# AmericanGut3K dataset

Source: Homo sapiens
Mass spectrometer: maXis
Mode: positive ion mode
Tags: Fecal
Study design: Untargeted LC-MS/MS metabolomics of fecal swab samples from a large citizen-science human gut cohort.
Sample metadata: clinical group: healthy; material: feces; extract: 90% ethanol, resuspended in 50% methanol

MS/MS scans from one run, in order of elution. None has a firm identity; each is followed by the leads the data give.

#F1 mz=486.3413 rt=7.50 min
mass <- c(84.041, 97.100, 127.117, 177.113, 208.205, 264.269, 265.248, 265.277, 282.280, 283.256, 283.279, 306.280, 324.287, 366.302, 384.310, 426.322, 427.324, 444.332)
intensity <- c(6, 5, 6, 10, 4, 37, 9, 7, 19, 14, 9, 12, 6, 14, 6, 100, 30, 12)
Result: Best ion formula, uncertain: C26H48NO7+. A better scan would help confirm this.

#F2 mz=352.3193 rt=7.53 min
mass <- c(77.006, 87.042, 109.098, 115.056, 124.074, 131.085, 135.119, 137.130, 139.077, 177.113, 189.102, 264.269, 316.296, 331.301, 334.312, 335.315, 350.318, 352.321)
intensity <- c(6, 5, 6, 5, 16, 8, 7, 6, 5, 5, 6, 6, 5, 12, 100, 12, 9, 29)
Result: Best ion formula, uncertain: C22H42NO2+. A better scan would help confirm this.

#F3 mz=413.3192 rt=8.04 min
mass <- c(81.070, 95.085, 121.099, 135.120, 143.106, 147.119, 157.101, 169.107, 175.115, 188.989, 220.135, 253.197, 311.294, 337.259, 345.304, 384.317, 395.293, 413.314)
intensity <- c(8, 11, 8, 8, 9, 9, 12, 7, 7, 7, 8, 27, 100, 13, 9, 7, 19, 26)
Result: Small ions: 169.107 C7H13N4O+, 143.106 C8H15O2+, 95.085 C7H11+, 81.070 C6H9+. No formula scored well. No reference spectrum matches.

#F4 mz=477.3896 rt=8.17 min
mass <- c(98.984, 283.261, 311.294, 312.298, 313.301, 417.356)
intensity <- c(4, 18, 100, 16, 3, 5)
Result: Candidate ion formulas, none certain: C25H53N2O6+ (score 0.22, explains 49%). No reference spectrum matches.

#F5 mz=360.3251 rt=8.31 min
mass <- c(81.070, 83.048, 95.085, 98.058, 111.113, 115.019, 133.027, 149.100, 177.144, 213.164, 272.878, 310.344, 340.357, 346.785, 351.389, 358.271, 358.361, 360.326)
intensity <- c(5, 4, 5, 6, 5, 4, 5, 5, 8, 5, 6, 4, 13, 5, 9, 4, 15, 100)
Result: Small ions: 95.085 C7H11+, 81.070 C6H9+. No formula scored well. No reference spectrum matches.

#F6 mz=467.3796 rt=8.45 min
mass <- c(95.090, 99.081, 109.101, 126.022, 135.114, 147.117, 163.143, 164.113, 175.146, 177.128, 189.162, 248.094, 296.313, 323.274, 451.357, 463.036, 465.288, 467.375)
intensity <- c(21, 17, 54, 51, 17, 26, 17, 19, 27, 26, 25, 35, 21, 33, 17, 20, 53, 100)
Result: Small ions: 163.143 C7H19N2O2+, 147.117 C11H15+, 109.101 C8H13+. No formula scored well. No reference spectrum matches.

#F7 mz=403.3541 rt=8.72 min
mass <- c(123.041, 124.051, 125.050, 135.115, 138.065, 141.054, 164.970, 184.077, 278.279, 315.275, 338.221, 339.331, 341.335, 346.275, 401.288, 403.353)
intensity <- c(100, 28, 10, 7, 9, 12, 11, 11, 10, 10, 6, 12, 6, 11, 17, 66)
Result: Best ion formula, uncertain: C25H48NaO2+. Another ion of the same compound would help confirm this.

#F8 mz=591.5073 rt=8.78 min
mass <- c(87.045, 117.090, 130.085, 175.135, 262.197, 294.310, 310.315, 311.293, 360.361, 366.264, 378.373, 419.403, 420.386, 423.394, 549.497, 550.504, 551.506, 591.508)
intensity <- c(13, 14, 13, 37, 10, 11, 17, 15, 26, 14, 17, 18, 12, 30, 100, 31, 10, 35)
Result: Candidate ion formulas, none certain: C36H67N2O4+ (score 0.08, explains 55%). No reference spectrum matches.

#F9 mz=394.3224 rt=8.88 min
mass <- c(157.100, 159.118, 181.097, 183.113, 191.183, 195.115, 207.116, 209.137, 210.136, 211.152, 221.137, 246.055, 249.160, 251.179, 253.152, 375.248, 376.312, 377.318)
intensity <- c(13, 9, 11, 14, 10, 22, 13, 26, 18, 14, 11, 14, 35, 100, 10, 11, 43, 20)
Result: Small ions: 157.100 C12H13+. No formula scored well. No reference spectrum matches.

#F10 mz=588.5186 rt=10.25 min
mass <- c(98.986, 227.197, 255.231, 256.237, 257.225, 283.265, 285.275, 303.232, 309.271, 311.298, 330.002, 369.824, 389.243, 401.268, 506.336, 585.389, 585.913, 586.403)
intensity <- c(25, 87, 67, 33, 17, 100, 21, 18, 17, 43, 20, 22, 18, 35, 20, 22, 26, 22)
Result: Best ion formula, uncertain: C34H70NO6+.
